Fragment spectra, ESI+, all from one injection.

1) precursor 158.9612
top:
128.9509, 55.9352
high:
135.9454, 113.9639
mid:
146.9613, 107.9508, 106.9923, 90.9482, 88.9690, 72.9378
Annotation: Reads as inorganic or metal-containing ion. (p = 0.80). Eluted at 0.0 min.

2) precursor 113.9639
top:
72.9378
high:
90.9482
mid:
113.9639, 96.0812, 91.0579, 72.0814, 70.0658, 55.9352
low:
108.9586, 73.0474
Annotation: Likely iron adduct ion: FeC2H4NO+. (p = 0.97). Eluted at 0.0 min.

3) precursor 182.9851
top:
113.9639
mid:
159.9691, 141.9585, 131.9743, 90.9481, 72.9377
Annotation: Reads as inorganic or metal-containing ion. (p = 0.80). Eluted at 0.1 min.

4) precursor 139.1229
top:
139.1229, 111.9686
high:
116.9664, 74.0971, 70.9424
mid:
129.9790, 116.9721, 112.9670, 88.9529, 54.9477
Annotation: Best ion formula, uncertain: C8H15N2+. Another ion of the same compound would help confirm this. Much of the strong signal is not assigned to this ion. Eluted at 0.1 min.

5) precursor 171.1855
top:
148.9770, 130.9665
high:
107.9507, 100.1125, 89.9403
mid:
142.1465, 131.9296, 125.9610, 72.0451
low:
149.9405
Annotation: The ion is C10H23N2+. A better scan would help confirm this. Much of the strong signal is not assigned to this ion. Eluted at 0.1 min.

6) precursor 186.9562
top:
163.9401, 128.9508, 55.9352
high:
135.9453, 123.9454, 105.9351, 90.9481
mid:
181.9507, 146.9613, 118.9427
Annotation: Reads as inorganic or metal-containing ion. (p = 0.80). Eluted at 0.1 min.

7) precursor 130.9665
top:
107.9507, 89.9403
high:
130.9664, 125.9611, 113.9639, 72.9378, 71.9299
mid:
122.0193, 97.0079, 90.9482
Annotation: Likely iron adduct ion: FeC2H5NO2+. (p = 0.97). Eluted at 0.1 min.

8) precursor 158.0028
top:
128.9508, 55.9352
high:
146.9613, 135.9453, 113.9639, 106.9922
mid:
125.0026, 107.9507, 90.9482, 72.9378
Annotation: Reads as inorganic or metal-containing ion. (p = 0.80). Eluted at 0.1 min.

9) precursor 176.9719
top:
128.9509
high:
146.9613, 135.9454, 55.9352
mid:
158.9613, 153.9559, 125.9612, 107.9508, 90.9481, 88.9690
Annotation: Reads as inorganic or metal-containing ion. (p = 0.80). Eluted at 0.1 min.

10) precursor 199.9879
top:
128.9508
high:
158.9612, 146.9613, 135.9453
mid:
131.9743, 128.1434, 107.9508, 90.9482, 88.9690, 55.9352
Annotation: Reads as inorganic or metal-containing ion. (p = 0.80). Eluted at 0.1 min.

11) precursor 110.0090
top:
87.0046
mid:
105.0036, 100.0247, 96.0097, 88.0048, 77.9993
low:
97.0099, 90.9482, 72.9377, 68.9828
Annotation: Likely magnesium adduct ion: MgC3H4NO2+. (p = 0.94). Eluted at 0.1 min.

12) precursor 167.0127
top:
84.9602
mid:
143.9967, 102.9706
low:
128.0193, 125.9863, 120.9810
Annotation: Reads as inorganic or metal-containing ion. (p = 0.80). Eluted at 0.1 min.

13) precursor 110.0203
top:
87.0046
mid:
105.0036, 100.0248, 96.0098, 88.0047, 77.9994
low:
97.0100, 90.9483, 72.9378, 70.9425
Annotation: Likely magnesium adduct ion: MgC2H4N3O+. A better scan would help confirm this. (p = 0.89). Eluted at 0.1 min.

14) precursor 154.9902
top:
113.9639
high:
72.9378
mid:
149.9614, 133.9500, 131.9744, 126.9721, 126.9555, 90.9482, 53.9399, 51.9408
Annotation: Reads as inorganic or metal-containing ion. (p = 0.80). Eluted at 0.1 min.

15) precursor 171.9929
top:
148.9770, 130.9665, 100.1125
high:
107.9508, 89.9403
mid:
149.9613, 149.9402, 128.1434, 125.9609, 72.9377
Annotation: Reads as inorganic or metal-containing ion. (p = 0.80). Eluted at 0.2 min.

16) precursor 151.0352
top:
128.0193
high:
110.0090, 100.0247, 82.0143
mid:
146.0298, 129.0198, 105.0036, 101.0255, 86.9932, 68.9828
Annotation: Likely magnesium adduct ion: MgC5H7N2O2+. (p = 0.79). Eluted at 0.2 min.

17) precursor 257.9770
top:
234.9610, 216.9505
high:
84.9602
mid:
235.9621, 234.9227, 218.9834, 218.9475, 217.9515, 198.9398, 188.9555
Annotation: Reads as inorganic or metal-containing ion. (p = 0.80). Eluted at 0.2 min.

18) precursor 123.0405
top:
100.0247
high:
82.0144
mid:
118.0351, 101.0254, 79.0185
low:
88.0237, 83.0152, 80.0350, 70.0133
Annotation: Likely magnesium adduct ion: MgC4H7N2O+. (p = 0.60). Eluted at 0.2 min.

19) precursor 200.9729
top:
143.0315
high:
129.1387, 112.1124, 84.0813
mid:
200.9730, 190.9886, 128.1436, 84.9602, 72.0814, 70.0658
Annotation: No confident match or formula. Eluted at 0.2 min.

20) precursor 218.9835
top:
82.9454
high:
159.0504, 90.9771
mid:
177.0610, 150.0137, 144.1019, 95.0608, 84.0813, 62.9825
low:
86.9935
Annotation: Unassigned. Eluted at 0.2 min.

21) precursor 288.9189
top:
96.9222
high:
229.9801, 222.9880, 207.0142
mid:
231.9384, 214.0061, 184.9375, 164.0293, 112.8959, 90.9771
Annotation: Reads as inorganic or metal-containing ion. (p = 0.80). Eluted at 0.2 min.

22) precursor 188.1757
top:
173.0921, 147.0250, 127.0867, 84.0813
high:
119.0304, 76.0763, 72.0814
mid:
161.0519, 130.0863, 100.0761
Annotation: The ion is C9H22N3O+. Much of the strong signal is not assigned to this ion. Eluted at 0.2 min.

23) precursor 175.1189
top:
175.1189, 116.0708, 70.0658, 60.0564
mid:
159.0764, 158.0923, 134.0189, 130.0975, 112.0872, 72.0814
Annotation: Tentatively Arginine, NC(N)=NCCCC(N)C(=O)O (C6H14N4O2, [M+H]+). (p = 0.69). Eluted at 0.2 min.
Fragment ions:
  70.0658 = C4H8N+ loss of C2H7N3O2
  72.0814 = C4H10N+ loss of C2H5N3O2
  112.0872 = C5H10N3+ loss of CH5NO2
  116.0708 = C5H10NO2+ loss of CH5N3
  130.0975 = C5H12N3O+ loss of CH3NO
  158.0923 = C6H12N3O2+ loss of NH3
  175.1189 = precursor
Ranked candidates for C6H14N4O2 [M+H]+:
  Arginine, NC(N)=NCCCC(N)C(=O)O (69%)
  not listed (31%)

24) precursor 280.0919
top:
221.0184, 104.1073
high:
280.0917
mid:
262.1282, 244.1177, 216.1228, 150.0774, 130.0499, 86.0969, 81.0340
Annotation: Likely Glycero-3-phosphocholine, C[N+](C)(C)CCOP(=O)([O-])OCC(O)CO (C8H20NO6P, [M+Na]+). (p = 0.89). Eluted at 0.2 min.
Fragment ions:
  81.0340 = C5H5O+ loss of C3H15NNaO5P
  86.0969 = C5H12N+ loss of C3H8NaO6P
  104.1073 = C5H14NO+ choline
  130.0499 = C5H8NO3+ loss of C3H12NaO3P
  221.0184 = C5H11NaO6P+ (piece *CCOP(=O)([O-])OCC(O)CO)
  280.0917 = precursor
Ranked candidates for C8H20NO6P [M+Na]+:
  Glycero-3-phosphocholine, C[N+](C)(C)CCOP(=O)([O-])OCC(O)CO (89%)
  not listed (11%)

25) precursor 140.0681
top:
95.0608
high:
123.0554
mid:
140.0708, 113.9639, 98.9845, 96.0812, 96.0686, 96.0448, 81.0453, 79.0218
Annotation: The ion is C5H11NNaO2+. Another ion of the same compound would help confirm this. Much of the strong signal is not assigned to this ion. Eluted at 0.2 min.

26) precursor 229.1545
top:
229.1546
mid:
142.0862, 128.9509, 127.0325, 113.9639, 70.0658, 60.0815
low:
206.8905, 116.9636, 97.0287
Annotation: Best ion formula, uncertain: C11H21N2O3+. A better scan would help confirm this. Eluted at 0.3 min.

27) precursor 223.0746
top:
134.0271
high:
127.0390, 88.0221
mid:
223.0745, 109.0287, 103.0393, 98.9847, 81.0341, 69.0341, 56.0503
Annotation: Likely Cystathionine, NC(CCSCC(N)C(=O)O)C(=O)O (C7H14N2O4S, [M+H]+). (p = 0.82). Eluted at 0.3 min.
Fragment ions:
  56.0503 = C3H6N+ loss of C4H9NO4S
  69.0341 = C4H5O+ loss of C3H10N2O3S
  81.0341 = C5H5O+ loss of C2H10N2O3S
  88.0221 = C3H6NS+ loss of C4H9NO4
  103.0393 = C4H7O3+ loss of C3H8N2OS
  109.0287 = C6H5O2+ loss of CH10N2O2S
  127.0390 = C6H7O3+ loss of CH8N2OS
  134.0271 = C4H8NO2S+ loss of C3H7NO2
  223.0745 = precursor
Ranked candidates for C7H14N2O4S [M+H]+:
  Cystathionine, NC(CCSCC(N)C(=O)O)C(=O)O (82%)
  not listed (18%)

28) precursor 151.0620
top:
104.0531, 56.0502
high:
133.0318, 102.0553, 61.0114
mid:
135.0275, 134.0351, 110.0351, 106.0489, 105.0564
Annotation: Best ion formula, uncertain: C6H7N4O+. Much of the strong signal is not assigned to this ion. Eluted at 0.3 min.

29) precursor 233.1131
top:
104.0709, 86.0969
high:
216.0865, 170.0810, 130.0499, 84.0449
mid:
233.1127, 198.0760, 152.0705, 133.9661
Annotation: Likely formula C9H16N2O5 ([M+H]+, ion C9H17N2O5+). (p = 0.82). Eluted at 0.3 min.
Fragment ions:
  84.0449 = C4H6NO+ loss of C5H11NO4
  86.0969 = C5H12N+ loss of C4H5NO5
  104.0709 = C4H10NO2+ loss of C5H7NO3
  130.0499 = C5H8NO3+ loss of C4H9NO2
  152.0705 = C8H10NO2+ loss of CH7NO3
  170.0810 = C8H12NO3+ loss of CH5NO2
  198.0760 = C9H12NO4+ loss of H2O + NH3
  216.0865 = C9H14NO5+ loss of NH3
  233.1127 = precursor

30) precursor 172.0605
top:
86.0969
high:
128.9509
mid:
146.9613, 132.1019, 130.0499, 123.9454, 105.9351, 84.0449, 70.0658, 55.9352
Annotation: The ion is C7H10NO4+. Another ion of the same compound would help confirm this. Much of the strong signal is not assigned to this ion. Eluted at 0.3 min.

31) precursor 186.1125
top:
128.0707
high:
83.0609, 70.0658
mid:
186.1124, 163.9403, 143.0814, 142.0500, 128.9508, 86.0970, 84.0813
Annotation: Best ion formula, uncertain: C9H16NO3+. (p = 0.80). Eluted at 0.4 min.
Fragment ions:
  70.0658 = C4H8N+ loss of C5H8O3
  84.0813 = C5H10N+ loss of C4H6O3
  86.0970 = C5H12N+ loss of C4H4O3
  128.0707 = C6H10NO2+ loss of C3H6O
  142.0500 = C6H8NO3+ loss of C3H8
  186.1124 = precursor

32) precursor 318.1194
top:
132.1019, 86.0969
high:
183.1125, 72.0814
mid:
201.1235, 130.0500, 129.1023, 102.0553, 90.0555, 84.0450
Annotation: Small ions: 132.1019 C6H14NO2+, 130.0500 C5H8NO3+, 102.0553 C4H8NO2+, 90.0555 C3H8NO2+, 86.0969 C5H12N+, 84.0450 C4H6NO+. Eluted at 0.4 min.

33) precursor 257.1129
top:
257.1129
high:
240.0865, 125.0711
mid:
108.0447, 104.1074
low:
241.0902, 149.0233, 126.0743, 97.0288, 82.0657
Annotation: Tentatively 1-(beta-Ribofuranosyl)-1,4-dihydronicotinamide, NC(=O)C1=CN(C2OC(CO)C(O)C2O)C=CC1 (C11H16N2O5, [M+H]+). (p = 0.53). Eluted at 0.4 min.
Fragment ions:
  82.0657 = C5H8N+ loss of C6H9NO5
  97.0288 = C5H5O2+ loss of C6H12N2O3
  104.1074 = C5H14NO+ loss of C6H3NO4
  108.0447 = C6H6NO+ loss of C5H11NO4
  125.0711 = C6H9N2O+ loss of C5H8O4
  149.0233 = C8H5O3+ loss of C3H12N2O2
  240.0865 = C11H14NO5+ loss of NH3
  257.1129 = precursor
Ranked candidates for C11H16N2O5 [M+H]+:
  1-(beta-Ribofuranosyl)-1,4-dihydronicotinamide, NC(=O)C1=CN(C2OC(CO)C(O)C2O)C=CC1 (53%)
  O=C(NC1OC(CO)C(O)C1O)C1=CN=CCC1 (4%)
  not listed (43%)

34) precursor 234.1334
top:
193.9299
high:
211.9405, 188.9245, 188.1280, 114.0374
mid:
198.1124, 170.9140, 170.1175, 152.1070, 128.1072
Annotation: Likely formula C10H19NO5 ([M+H]+, ion C10H20NO5+). Much of the strong signal is not assigned to this ion. Eluted at 0.4 min.

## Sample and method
Source: Homo sapiens
Instrument: Q Exactive
Study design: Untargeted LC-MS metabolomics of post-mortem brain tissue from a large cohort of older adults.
This injection: material: brain tissue
Data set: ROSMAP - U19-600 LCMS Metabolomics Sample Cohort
